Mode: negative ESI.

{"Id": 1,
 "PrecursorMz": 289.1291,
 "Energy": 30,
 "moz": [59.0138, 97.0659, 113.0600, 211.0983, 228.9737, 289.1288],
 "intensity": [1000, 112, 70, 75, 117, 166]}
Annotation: Best ion formula, uncertain: C13H21O7-. The spectrum may be mixed. Retention 12.1 min.

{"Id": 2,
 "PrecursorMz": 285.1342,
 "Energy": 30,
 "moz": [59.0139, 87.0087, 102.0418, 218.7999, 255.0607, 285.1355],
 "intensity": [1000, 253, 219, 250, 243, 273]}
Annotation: Main product ions: 87.0087 C3H3O3-, 59.0139 C2H3O2-. Best ion formula, uncertain: C14H21O6-. The spectrum may be mixed. Retention 12.1 min.

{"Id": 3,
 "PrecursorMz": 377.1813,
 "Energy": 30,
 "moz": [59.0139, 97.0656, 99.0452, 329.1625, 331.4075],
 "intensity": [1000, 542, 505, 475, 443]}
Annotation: Best ion formula, uncertain: C17H29O9-. The spectrum may be mixed. Retention 12.1 min.

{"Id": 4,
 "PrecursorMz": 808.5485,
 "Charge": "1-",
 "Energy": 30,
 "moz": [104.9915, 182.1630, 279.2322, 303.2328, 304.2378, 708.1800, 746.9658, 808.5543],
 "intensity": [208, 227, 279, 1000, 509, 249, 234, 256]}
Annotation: Best ion formula, uncertain: C45H79NO9P-. A better scan would help confirm this. Retention 12.1 min.

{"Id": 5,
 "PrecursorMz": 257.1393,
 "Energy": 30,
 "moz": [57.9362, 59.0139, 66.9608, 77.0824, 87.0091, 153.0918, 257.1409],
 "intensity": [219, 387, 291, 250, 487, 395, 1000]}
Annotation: Fragments: 153.0918 C9H13O2-, 87.0091 C3H3O3-, 59.0139 C2H3O2-. Best ion formula, uncertain: C13H21O5-. The spectrum may be mixed. Retention 12.2 min.

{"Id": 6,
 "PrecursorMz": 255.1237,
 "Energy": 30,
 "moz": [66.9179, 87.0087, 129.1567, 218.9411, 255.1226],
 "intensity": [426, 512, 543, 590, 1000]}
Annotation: Ion formula C13H19O5-; adduct and structure open. A better scan would help confirm this. The spectrum may be mixed. Retention 12.2 min.

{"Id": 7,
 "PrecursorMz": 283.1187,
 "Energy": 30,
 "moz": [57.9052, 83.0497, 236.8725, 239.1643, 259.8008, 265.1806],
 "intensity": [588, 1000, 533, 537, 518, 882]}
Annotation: Best ion formula, uncertain: C14H19O6-. A better scan would help confirm this. The spectrum may be mixed. Retention 12.2 min.

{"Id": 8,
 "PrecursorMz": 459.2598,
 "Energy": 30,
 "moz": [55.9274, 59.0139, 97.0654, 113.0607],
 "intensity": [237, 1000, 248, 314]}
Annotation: Main product ions: 113.0607 C6H9O2-, 59.0139 C2H3O2-. Best ion formula, uncertain: C23H39O9-. Retention 12.1 min.

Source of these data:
Organism or sample type: Caenorhabditis elegans
Mass spectrometer: Thermo Orbitrap ID-X Tribrid
Genotype: wild type
Medium: NGM plates with OP50, 51 mM NaCl
Material: whole worms (day 1 adults)
Time: day 1 adult
Method: negative mode lipidomics, C18
Sample: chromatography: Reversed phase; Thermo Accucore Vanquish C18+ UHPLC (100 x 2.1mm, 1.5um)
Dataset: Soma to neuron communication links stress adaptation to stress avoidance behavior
